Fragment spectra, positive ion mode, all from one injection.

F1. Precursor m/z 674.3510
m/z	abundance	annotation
70.068	100
98.063	10
101.074	11
115.090	11
120.085	81
126.059	16
195.119	12
198.130	17
217.140	94	C7H17N6O2+
218.144	13
226.125	66
245.136	37	C8H17N6O3+
313.159	14
315.177	13
323.182	18
430.242	32
527.299	38
528.302	11
Interpretation: Ion formula probably C32H48N7O9+. A better scan would help confirm this. Eluted at 4.0 min.

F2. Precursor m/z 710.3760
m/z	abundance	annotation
70.068	18
72.083	40
86.063	34
89.110	41
104.056	47
131.086	30	C10H11+
191.090	22
203.128	15	C10H19O4+
219.069	12
220.155	100
244.101	17
244.137	12
273.189	13	C15H29O2S+
307.189	66
404.214	16
438.216	55
473.239	18
491.250	29
Interpretation: Ion formula probably C29H56N7O11S+. A better scan would help confirm this. Eluted at 4.0 min.

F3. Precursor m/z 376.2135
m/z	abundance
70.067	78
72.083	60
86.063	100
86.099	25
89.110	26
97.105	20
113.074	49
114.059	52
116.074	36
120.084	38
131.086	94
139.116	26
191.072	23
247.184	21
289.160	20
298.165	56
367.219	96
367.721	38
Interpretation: Small ions: 131.086 C10H11+. No confident formula. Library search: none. Eluted at 4.0 min.

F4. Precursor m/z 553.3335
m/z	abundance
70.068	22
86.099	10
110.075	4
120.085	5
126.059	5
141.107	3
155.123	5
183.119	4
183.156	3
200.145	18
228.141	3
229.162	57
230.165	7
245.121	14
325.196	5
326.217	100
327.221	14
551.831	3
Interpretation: Composition C26H45N6O7+; not identified further. A better scan would help confirm this. Eluted at 4.0 min.

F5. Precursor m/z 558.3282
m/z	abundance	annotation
70.068	22
72.083	3
98.064	3
126.059	5
171.155	6
195.120	3
229.163	3
263.149	59	C12H23O6+
264.152	7
296.207	2
360.204	100
361.208	20
362.210	2
Interpretation: [M+H]+ of C29H43N5O6; probably CC(C)C(N)C(=O)NC(C(=O)N1CCCC1C(=O)N1CCCC1C(=O)NC(Cc1ccccc1)C(=O)O)C(C)C or a near isomer. A better scan would help confirm this. Eluted at 4.0 min.
Possible structures for C29H43N5O6 [M+H]+ (probability): CC(C)C(N)C(=O)NC(C(=O)N1CCCC1C(=O)N1CCCC1C(=O)NC(Cc1ccccc1)C(=O)O)C(C)C 74%; other 26%

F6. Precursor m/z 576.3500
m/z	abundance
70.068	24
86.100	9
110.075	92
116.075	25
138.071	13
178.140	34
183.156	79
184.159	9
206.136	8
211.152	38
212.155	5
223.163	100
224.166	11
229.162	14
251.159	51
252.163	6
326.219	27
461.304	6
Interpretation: Ion formula probably C28H46N7O6+. This ion alone may not settle the call. Eluted at 4.1 min.

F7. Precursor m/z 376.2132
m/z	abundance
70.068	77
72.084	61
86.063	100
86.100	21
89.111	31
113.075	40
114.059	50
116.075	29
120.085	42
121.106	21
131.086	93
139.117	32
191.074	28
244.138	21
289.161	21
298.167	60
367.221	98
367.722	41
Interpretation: Mass differences fit C6H6 to 298.167. Small ions: 131.086 C10H11+. No confident formula. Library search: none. Eluted at 4.1 min.

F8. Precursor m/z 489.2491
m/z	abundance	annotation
70.068	10
120.085	11
154.079	3
217.141	4
229.163	4
245.137	100
246.141	13
369.219	7	C22H29N2O3+
Interpretation: Composition C28H33N4O4+; not identified further. A better scan would help confirm this. Eluted at 4.1 min.
Possible structures (probability): cyclo(L-Phe-D-Pro), O=C1NC(Cc2ccccc2)C(=O)N2CCCC12 as [2M+H]+ 30%; Cyclo(Pro-Phe-Pro-Phe), O=C1NC(Cc2ccccc2)C(=O)N2CCCC2C(=O)NC(Cc2ccccc2)C(=O)N2CCCC12 as [M+H]+ 4%; other 66%

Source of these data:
Organism or sample type: Burkholderia
MS platform: impact
Preparation in this study: Cultures grown in LB for 24 or 48 h, extracted with ethyl acetate or solid-phase extraction, resuspended in solvent; LC-MS/MS on a Bruker impact QTOF.
This injection: time: 24 h; medium: LB; extract: solid-phase extraction
Title: Burkholderia trimethoprim LB
Tags: Burkholderia, Trimethoprim
